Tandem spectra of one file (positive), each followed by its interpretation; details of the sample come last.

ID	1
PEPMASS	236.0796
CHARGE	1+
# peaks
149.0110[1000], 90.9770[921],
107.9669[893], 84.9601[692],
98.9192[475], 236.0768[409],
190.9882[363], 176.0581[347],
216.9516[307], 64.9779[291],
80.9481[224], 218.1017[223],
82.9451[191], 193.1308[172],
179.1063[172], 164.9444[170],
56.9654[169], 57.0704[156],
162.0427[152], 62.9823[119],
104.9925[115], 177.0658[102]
Precursor loses C2H4O2 to 176.0581. By mass alone: 57.0704 C4H9+. Formula: undetermined. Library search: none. tR 154 s.

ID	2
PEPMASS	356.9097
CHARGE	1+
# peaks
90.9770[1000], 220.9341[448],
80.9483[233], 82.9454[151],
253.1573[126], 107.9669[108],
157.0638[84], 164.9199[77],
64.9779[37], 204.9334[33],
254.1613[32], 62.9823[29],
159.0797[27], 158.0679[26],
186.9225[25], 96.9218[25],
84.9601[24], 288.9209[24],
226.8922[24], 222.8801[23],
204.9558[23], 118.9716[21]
Likely inorganic or metal-containing ion. (p = 0.80). tR 156 s.

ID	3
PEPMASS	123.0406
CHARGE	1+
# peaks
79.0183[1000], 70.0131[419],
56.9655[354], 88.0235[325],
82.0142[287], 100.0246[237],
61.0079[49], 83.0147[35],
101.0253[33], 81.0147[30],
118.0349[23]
Probably not a sample metabolite as such: magnesium adduct ion, MgC4H7N2O+. (p = 0.75). tR 154 s.

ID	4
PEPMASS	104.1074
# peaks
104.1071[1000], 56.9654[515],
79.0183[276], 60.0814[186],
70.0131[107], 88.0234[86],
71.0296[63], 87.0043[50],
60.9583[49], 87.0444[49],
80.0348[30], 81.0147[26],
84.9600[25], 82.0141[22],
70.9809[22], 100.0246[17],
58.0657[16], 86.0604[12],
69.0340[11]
Tentative composition C5H14NO+. tR 155 s.

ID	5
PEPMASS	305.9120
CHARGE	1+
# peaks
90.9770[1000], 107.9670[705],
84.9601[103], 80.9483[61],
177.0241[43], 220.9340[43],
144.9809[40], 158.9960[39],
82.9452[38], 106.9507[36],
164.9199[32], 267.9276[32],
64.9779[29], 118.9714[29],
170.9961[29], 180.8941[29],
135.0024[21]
Likely inorganic or metal-containing ion. (p = 0.80). tR 153 s.

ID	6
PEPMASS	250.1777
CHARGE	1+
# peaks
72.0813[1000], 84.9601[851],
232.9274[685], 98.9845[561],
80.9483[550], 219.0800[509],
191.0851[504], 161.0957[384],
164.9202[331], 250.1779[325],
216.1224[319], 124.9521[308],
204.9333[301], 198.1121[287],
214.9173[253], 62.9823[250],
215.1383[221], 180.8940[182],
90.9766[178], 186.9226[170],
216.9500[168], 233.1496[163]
By mass alone: 72.0813 C4H10N+. Formula: undetermined. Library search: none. tR 154 s.

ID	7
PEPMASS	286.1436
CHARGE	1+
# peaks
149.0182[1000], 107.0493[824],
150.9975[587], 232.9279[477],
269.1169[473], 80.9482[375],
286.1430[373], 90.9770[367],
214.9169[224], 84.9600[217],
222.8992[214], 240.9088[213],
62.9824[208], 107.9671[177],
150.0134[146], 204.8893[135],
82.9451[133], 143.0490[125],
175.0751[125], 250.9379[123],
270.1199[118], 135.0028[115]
The ion is C17H20NO3+. Some main peaks are unassigned, so the spectrum may be mixed. tR 153 s.

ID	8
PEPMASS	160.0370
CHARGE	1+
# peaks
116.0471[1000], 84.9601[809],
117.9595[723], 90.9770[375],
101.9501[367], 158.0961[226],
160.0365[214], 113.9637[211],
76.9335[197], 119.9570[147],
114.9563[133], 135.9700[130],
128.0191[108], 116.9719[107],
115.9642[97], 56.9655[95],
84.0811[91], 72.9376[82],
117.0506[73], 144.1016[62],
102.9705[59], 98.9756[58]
Precursor loses CO2 to 116.0471. Formula: undetermined. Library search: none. tR 155 s.

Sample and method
Organism: Nelumbo nucifera
MS platform: Q Exactive
Study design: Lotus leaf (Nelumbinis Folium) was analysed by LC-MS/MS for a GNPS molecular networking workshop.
Material: leaf
Method: Q Exactive
Data set: Workshop molecular network
